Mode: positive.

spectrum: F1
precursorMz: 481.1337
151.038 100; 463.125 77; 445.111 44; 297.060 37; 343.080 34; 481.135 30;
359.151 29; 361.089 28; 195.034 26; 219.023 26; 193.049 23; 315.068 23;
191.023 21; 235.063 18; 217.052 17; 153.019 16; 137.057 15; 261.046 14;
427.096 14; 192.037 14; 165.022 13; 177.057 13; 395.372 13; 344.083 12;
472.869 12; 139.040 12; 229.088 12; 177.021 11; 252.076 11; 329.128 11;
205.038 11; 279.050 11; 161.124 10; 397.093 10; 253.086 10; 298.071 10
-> Mass differences fit H2O to 463.125, 2 H2O to 445.111. Likely formula C22H24O12 ([M+H]+, ion C22H25O12+). A better scan would help confirm this. Retention time: 135 s.

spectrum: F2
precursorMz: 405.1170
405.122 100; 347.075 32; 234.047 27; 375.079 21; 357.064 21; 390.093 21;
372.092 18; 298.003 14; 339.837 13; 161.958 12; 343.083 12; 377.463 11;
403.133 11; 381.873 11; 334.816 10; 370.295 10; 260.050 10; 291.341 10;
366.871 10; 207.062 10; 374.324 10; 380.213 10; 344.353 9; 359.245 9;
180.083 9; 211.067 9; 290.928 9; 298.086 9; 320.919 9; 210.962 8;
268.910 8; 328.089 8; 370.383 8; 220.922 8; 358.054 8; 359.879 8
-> Best ion formula, uncertain: C20H21O9+. A better scan would help confirm this. Retention time: 360 s.

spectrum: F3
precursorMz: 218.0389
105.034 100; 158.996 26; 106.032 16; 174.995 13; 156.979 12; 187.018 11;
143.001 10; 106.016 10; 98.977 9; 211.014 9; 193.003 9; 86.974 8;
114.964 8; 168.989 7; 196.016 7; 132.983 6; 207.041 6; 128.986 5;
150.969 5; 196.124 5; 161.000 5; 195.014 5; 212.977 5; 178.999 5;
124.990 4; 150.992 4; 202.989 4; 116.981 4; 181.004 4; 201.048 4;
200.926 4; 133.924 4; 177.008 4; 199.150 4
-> Formula candidates: C10H8N3OS+ (35% of fragment height). Retention time: 106 s.

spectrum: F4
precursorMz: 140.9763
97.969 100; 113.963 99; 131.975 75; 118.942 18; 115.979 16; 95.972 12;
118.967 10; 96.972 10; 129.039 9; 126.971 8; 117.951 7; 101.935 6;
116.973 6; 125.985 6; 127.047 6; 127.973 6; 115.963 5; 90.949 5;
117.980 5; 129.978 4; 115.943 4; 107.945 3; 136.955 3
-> Likely inorganic or metal-containing ion. Retention time: 899 s.

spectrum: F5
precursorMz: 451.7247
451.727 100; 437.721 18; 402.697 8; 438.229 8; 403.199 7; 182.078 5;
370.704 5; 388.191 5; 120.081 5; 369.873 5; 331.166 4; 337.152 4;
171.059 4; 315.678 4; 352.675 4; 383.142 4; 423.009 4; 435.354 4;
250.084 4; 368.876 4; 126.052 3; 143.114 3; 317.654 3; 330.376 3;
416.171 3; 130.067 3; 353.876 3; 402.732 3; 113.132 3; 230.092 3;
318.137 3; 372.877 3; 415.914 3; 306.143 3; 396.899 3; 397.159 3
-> No annotation. Retention time: 284 s.

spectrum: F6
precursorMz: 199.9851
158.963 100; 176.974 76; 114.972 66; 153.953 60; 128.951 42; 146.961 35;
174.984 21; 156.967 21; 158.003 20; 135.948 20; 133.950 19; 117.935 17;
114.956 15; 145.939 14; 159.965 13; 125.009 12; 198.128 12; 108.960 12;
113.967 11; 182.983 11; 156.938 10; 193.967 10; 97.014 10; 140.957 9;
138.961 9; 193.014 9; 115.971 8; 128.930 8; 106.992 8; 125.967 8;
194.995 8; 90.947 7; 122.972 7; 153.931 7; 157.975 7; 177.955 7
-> Likely inorganic or metal-containing ion. Retention time: 901 s.

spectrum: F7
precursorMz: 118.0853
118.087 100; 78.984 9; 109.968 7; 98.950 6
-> Best ion formula, uncertain: C5H12NO2+. A better scan would help confirm this. Retention time: 157 s.

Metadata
Organism: Citrus sinensis
Mass spectrometer: maXis 4G
Preparation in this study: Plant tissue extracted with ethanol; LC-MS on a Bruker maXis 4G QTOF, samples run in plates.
Hlb disease rating: 4
Strain: Parson Brown
Genotype: rootstock: Sour Orange
Health: Sick
Material: Budwood
Title: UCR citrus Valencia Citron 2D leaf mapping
